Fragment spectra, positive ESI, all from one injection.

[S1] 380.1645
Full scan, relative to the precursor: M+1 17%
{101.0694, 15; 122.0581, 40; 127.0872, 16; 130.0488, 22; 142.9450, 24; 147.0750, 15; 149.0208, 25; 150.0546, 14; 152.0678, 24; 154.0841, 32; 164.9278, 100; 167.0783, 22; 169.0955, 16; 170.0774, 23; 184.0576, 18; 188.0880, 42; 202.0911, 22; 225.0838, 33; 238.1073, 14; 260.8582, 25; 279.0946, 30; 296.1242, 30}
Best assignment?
Low-mass fragments fit 147.0750 C5H11N2O3+, 130.0488 C5H8NO3+, 101.0694 C4H9N2O+. Retention 632 s. CE 28.

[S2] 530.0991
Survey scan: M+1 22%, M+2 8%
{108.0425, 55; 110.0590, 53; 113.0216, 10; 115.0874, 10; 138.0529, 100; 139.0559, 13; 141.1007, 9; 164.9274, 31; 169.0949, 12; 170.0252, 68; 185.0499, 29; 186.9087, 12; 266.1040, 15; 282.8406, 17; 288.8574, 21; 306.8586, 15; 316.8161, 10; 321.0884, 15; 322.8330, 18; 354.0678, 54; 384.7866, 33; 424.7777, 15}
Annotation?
Neutral losses: C6H8O6 to 354.0678. Low-mass fragments fit 113.0216 C5H5O3+. Retention 633 s. CE 40.

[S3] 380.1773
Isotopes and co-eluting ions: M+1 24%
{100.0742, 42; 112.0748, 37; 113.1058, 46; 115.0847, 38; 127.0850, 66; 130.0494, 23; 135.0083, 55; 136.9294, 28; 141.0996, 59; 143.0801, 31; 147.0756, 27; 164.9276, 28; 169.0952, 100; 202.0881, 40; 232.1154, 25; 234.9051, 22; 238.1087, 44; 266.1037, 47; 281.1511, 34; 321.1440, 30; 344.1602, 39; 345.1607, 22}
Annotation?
Low-mass fragments fit 143.0801 C6H11N2O2+, 130.0494 C5H8NO3+, 113.1058 C6H13N2+. Retention 808 s. CE 28.

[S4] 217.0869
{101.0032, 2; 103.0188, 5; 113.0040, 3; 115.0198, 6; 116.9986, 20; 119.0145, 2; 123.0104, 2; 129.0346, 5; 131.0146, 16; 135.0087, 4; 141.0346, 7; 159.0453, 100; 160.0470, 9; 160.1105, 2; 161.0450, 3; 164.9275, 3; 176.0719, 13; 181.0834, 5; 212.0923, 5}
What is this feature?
Candidate ion formulas, none certain: C10H17O3S+, score 0.13. Retention 586 s. CE 14.9.

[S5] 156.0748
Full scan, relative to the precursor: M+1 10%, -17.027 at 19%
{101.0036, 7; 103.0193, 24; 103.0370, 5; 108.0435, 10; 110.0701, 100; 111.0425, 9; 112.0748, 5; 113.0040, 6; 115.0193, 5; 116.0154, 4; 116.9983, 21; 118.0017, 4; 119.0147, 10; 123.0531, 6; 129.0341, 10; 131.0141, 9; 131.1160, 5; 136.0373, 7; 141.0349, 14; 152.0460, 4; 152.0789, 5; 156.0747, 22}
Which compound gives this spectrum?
[M+H]+ of C6H9N3O2, probably histidine, NC(Cc1c[nH]cn1)C(=O)O. Likely class: Carboxylic acids and derivatives. Estimated probability 0.89. Retention 971 s. CE 10.
Candidates for C6H9N3O2 [M+H]+, with the chance of each: histidine, NC(Cc1c[nH]cn1)C(=O)O (0.89); something else (0.11)
Peaks: 156.0747 precursor; 110.0701 C5H8N3+ histidine immonium

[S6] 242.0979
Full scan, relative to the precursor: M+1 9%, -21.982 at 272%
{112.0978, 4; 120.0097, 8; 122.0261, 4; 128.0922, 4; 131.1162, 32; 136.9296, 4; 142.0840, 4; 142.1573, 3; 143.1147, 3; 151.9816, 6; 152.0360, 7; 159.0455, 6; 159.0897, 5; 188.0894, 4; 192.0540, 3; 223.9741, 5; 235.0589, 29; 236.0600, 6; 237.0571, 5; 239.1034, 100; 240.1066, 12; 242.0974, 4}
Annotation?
Tentative composition C9H17NNaO5+. Another ion of the same compound would help confirm this. Much of the strong signal is not assigned to this ion. Retention 559 s. CE 16.9.

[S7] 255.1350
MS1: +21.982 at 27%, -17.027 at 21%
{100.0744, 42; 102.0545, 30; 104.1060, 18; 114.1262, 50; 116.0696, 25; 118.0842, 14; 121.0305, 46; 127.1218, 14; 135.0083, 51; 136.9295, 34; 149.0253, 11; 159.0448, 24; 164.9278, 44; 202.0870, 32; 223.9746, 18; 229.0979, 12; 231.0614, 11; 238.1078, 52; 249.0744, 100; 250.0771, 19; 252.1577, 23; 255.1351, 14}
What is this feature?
Neutral losses: NH3 to 238.1078. Low-mass fragments fit 127.1218 C7H15N2+, 114.1262 C7H16N+, 104.1060 C5H14NO+, 102.0545 C4H8NO2+. Possible markers: 104.1060 (choline). Retention 919 s. CE 18.

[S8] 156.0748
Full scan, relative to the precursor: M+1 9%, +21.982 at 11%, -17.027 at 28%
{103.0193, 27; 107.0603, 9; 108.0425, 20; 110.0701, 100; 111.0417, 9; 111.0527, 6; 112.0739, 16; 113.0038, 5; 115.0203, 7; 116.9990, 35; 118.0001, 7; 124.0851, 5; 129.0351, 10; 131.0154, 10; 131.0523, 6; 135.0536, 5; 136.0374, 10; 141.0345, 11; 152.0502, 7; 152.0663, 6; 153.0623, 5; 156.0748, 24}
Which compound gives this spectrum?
[M+H]+ of C6H9N3O2, probably histidine, NC(Cc1c[nH]cn1)C(=O)O. Much of the strong signal is not assigned to this ion. Retention 937 s. CE 10.

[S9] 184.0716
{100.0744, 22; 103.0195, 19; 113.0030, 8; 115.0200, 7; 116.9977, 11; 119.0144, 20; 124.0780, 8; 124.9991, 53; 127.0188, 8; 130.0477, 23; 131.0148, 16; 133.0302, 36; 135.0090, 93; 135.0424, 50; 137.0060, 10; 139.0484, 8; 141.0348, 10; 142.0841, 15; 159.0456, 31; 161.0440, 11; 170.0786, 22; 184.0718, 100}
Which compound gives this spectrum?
Composition C5H15NO4P+; not identified further. May be an in-source fragment. Retention 789 s. CE 12.

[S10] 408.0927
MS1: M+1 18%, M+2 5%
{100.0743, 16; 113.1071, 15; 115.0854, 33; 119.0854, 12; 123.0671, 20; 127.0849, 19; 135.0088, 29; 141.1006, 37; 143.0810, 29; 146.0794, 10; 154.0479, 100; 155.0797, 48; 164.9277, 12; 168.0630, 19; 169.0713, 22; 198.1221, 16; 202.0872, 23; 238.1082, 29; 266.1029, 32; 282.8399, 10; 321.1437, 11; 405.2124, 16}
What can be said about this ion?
Low-mass fragments fit 146.0794 C6H12NO3+, 119.0854 C9H11+, 115.0854 C5H11N2O+, 113.1071 C6H13N2+. Retention 726 s. CE 30.

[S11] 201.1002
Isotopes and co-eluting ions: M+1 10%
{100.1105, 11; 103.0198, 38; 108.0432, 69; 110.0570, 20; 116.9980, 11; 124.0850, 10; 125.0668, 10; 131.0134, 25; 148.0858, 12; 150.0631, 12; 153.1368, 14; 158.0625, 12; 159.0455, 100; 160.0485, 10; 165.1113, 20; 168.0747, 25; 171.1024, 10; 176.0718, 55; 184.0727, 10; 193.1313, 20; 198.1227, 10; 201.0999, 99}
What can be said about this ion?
Tentative composition C12H13N2O+. The call may need more than this one scan. Much of the strong signal is not assigned to this ion. Retention 1308 s. CE 14.

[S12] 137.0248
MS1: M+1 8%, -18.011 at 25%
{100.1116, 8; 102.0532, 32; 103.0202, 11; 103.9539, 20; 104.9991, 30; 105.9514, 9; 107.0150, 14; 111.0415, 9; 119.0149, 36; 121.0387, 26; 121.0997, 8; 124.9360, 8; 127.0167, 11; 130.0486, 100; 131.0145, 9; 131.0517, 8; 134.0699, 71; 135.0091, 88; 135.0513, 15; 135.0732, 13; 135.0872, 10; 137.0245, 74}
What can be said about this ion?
Tentative composition C4H9O3S+. A better scan would help confirm this. Much of the strong signal is not assigned to this ion. Retention 937 s. CE 8.5.

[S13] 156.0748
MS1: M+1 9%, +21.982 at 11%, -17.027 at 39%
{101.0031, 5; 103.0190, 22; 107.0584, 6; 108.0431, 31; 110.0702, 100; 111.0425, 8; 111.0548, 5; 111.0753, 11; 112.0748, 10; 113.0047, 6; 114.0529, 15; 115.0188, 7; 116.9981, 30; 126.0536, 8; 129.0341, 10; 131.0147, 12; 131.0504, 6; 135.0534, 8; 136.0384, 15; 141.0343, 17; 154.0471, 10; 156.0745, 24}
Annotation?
[M+H]+ of C6H9N3O2, probably histidine, NC(Cc1c[nH]cn1)C(=O)O. Retention 844 s. CE 10.

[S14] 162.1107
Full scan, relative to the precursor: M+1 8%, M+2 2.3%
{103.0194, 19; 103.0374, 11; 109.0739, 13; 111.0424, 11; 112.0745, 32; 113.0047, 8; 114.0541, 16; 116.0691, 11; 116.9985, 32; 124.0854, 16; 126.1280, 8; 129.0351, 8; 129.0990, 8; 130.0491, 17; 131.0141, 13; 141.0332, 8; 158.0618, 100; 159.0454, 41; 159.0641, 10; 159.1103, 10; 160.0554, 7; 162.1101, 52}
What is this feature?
Neutral losses: C2H6O to 116.0691, C3H9N to 103.0374. Low-mass fragments fit 116.0691 C5H10NO2+, 103.0374 C4H7O3+. Retention 710 s. CE 10.5.

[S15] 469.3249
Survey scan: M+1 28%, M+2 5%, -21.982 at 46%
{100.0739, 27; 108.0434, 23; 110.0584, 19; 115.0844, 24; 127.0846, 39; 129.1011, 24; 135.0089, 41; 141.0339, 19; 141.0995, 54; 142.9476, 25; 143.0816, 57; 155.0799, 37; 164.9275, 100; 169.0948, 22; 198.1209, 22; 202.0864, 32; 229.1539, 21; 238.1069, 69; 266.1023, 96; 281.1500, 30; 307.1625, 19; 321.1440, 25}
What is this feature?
Unassigned. Retention 1006 s. CE 35.

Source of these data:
Sample origin: Homo sapiens
Instrument: Agilent 6550 QTOF
Sample: clinical group: unexplained infertility; method: HILIC positive mode; material: follicular fluid; sample source: Follicular fluid; fertility status: UI
Project: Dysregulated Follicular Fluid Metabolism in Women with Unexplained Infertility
